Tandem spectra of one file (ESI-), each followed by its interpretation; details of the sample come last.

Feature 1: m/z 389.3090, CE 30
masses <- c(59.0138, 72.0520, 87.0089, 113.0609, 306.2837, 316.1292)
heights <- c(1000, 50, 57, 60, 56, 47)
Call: Ranked ion formulas (unconfirmed): C22H45O3S- 0.57. Top candidate: [M-H]- of C22H46O3S. If C22H45O3S-: peaks explained: 113.0609 C6H9O2-, 87.0089 C3H3O3-, 59.0138 C2H3O2-. The spectrum may be mixed. RT = 330 s

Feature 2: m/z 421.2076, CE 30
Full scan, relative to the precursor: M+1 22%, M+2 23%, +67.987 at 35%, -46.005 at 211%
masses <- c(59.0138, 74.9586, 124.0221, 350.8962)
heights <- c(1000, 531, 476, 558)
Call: Best ion formula, uncertain: C19H33O10-. This scan alone may not settle the call. Much of the strong signal is not assigned to this ion. RT = 330 s

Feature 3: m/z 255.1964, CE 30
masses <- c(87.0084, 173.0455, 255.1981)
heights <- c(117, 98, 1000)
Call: Best ion formula, uncertain: C15H27O3-. The spectrum may be mixed. RT = 330 s.
Fragment ions: 87.0084 = C3H3O3-; 255.1981 = C15H27O3- (precursor)

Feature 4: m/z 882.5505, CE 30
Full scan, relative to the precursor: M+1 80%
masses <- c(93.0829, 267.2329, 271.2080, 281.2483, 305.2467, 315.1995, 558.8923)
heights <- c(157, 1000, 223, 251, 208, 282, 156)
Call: [M+HCOO]- of C46H80NO10P; a weak lead is CCCCCCC=CCCCCCCCCCC(=O)OCC(COP(=O)([O-])OCC[N+](C)(C)C)OC(=O)CCCC=CCC1C=CC(=O)C1C=CC(O)CCCCC or something close to it. This scan alone may not settle the call. RT = 329 s.
Fragment ions: 267.2329 = C17H31O2-; 281.2483 = C18H33O2-; 315.1995 = C23H25N-•

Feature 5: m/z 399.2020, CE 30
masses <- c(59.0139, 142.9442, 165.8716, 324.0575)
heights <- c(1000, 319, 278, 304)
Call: Best ion formula, uncertain: C20H31O8-. The spectrum may be mixed. RT = 330 s.
Fragment ions: 59.0139 = C2H3O2-

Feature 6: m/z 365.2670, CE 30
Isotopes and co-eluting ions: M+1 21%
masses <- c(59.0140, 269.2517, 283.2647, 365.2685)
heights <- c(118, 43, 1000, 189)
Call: Best ion formula, uncertain: C20H38NaO4-. Another ion of the same compound would help confirm this. RT = 330 s.
Fragment ions: 59.0140 = C2H3O2-; 283.2647 = C18H35O2- (loss of C2H3NaO2); 365.2685 = C20H38NaO4- (precursor)

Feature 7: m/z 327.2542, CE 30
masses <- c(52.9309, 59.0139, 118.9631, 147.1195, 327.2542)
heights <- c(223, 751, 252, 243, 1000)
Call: Ion formula C19H35O4-; adduct and structure open. This scan alone may not settle the call. The spectrum may be mixed. RT = 329 s.
Fragment ions: 59.0139 = C2H3O2-; 327.2542 = C19H35O4- (precursor)

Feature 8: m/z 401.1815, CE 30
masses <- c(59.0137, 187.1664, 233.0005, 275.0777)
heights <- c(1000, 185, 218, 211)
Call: Ion formula C19H29O9-; adduct and structure open. This scan alone may not settle the call. The spectrum may be mixed. RT = 330 s.
Fragment ions: 59.0137 = C2H3O2-; 275.0777 = C11H15O8-

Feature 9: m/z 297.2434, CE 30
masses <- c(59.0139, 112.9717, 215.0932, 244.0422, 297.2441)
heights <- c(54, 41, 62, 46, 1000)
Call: Best ion formula, uncertain: C18H33O3-. This scan alone may not settle the call. The spectrum may be mixed. RT = 329 s

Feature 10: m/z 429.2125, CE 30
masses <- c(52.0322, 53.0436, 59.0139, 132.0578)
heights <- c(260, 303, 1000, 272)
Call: Ion formula C21H33O9-; adduct and structure open. This scan alone may not settle the call. The spectrum may be mixed. RT = 329 s.
Fragment ions: 59.0139 = C2H3O2-; 132.0578 = C9H8O-•

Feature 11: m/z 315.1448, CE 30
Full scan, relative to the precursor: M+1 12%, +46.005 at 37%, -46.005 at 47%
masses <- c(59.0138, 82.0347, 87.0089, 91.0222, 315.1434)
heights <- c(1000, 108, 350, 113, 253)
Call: Best ion formula, uncertain: C15H23O7-. This scan alone may not settle the call. RT = 331 s.
Fragment ions: 59.0138 = C2H3O2-; 87.0089 = C3H3O3-; 315.1434 = C15H23O7- (precursor)

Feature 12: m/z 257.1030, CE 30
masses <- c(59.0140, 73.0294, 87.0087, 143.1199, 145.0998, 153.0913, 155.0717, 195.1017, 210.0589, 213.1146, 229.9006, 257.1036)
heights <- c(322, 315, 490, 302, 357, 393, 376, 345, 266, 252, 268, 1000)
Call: Best ion formula, uncertain: C12H17O6-. The spectrum may be mixed. RT = 329 s.
Fragment ions: 59.0140 = C2H3O2-; 73.0294 = C3H5O2-; 87.0087 = C3H3O3-; 153.0913 = C9H13O2-; 155.0717 = C8H11O3-; 195.1017 = C11H15O3- (loss of CH2O3); 257.1036 = C12H17O6- (precursor)

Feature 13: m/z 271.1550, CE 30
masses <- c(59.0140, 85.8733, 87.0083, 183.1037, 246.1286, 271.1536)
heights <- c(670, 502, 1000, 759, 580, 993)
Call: Best ion formula, uncertain: C14H23O5-. This scan alone may not settle the call. The spectrum may be mixed. RT = 330 s

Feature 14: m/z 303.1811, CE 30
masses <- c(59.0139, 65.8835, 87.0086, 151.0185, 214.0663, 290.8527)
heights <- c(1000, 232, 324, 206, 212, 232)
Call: Best ion formula, uncertain: C15H27O6-. The spectrum may be mixed. RT = 330 s.
Fragment ions: 59.0139 = C2H3O2-; 87.0086 = C3H3O3-

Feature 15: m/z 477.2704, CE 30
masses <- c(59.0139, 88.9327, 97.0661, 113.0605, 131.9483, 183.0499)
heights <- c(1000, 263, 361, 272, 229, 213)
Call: Best ion formula, uncertain: C23H41O10-. This scan alone may not settle the call. The spectrum may be mixed. RT = 330 s.
Fragment ions: 59.0139 = C2H3O2-; 97.0661 = C6H9O-; 113.0605 = C6H9O2-

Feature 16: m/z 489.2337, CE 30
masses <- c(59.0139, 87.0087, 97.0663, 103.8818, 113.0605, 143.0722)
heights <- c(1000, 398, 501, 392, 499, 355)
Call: Best ion formula, uncertain: C23H37O11-. This scan alone may not settle the call. The spectrum may be mixed. RT = 329 s.
Fragment ions: 59.0139 = C2H3O2-; 87.0087 = C3H3O3-; 97.0663 = C6H9O-; 113.0605 = C6H9O2-; 143.0722 = C7H11O3-

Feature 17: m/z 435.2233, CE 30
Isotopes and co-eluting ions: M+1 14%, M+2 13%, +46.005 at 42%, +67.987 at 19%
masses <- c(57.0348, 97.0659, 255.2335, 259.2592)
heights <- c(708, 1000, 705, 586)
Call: Best ion formula, uncertain: C20H35O10-. This scan alone may not settle the call. RT = 330 s.
Fragment ions: 57.0348 = C3H5O-; 97.0659 = C6H9O-; 255.2335 = C16H31O2-

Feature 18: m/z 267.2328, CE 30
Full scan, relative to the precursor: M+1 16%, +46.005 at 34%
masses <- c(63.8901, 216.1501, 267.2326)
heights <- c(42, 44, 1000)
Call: Ion formula C17H31O2-; adduct and structure open. This scan alone may not settle the call. RT = 329 s

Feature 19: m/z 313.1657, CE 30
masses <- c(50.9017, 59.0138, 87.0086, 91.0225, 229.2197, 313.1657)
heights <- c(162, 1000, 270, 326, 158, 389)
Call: Best ion formula, uncertain: C16H25O6-. This scan alone may not settle the call. The spectrum may be mixed. RT = 330 s.
Fragment ions: 59.0138 = C2H3O2-; 87.0086 = C3H3O3-; 313.1657 = C16H25O6- (precursor)

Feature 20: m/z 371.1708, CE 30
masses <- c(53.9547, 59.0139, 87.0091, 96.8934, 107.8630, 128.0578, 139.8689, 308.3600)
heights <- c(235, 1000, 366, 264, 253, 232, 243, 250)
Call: Ion formula C18H27O8-; adduct and structure open. This scan alone may not settle the call. Much of the strong signal is not assigned to this ion. The spectrum may be mixed. RT = 329 s

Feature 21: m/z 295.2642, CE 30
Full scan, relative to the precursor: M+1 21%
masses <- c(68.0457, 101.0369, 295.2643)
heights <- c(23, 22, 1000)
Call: Best ion formula, uncertain: C19H35O2-. This scan alone may not settle the call. RT = 329 s

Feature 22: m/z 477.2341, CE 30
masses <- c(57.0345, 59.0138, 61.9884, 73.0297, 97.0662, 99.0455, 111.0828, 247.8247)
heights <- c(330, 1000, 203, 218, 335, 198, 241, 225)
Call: Best ion formula, uncertain: C22H37O11-. This scan alone may not settle the call. The spectrum may be mixed. RT = 329 s.
Fragment ions: 57.0345 = C3H5O-; 59.0138 = C2H3O2-; 73.0297 = C3H5O2-; 97.0662 = C6H9O-; 99.0455 = C5H7O2-

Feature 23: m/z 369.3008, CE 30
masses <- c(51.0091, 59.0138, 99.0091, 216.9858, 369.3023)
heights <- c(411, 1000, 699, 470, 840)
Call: Best ion formula, uncertain: C22H41O4-. The spectrum may be mixed. RT = 329 s.
Fragment ions: 51.0091 = H3O3-; 59.0138 = C2H3O2-; 99.0091 = C4H3O3-; 369.3023 = C22H41O4- (precursor)

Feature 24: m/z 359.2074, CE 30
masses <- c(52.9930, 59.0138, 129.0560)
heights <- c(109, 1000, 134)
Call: Best ion formula, uncertain: C18H31O7-. The spectrum may be mixed. RT = 328 s.
Fragment ions: 59.0138 = C2H3O2-; 129.0560 = C6H9O3-

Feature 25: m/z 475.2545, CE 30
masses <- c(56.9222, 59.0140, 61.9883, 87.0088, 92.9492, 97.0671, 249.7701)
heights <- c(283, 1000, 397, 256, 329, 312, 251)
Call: Ion formula C23H39O10-; adduct and structure open. This scan alone may not settle the call. The spectrum may be mixed. RT = 329 s

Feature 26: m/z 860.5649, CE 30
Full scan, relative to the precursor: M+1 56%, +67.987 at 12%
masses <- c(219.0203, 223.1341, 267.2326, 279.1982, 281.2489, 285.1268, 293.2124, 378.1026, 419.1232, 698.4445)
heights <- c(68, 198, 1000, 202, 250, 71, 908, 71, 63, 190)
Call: Tentatively the lipid PC 36:3;O2 (C44H82NO10P, [M+HCOO]-). RT = 330 s.
Fragment ions: 223.1341 = C13H19O3-; 267.2326 = C17H31O2-; 279.1982 = C20H25N-•; 281.2489 = C18H33O2-; 285.1268 = C14H22O4P-; 293.2124 = C18H29O3-

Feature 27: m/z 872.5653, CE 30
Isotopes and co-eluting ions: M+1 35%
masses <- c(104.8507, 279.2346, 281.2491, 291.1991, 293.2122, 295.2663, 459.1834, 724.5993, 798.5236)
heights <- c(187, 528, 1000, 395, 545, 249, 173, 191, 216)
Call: Best ion formula, uncertain: C46H83NO12P-. Class: Glycerophospholipids. RT = 330 s.
Fragment ions: 281.2491 = C18H33O2-; 291.1991 = C21H25N-•; 293.2122 = C18H29O3-

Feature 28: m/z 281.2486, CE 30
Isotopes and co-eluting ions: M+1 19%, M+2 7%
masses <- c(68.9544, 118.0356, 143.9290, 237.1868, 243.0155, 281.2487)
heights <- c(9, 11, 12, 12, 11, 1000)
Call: Best ion formula, uncertain: C18H33O2-. This scan alone may not settle the call. RT = 331 s

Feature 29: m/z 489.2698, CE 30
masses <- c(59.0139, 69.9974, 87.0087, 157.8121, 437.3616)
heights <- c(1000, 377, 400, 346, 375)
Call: Best ion formula, uncertain: C24H41O10-. This scan alone may not settle the call. The spectrum may be mixed. RT = 330 s.
Fragment ions: 59.0139 = C2H3O2-; 87.0087 = C3H3O3-

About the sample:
Source: Caenorhabditis elegans
MS platform: Thermo Orbitrap ID-X Tribrid
Sample: method: negative mode lipidomics, C18; material: whole worms (day 1 adults); genotype: osm-8(dr170) ptr-23(dr180) double mutant; time: day 1 adult; medium: NGM plates with OP50, 51 mM NaCl; chromatography: Reversed phase; Thermo Accucore Vanquish C18+ UHPLC (100 x 2.1mm, 1.5um)
Dataset: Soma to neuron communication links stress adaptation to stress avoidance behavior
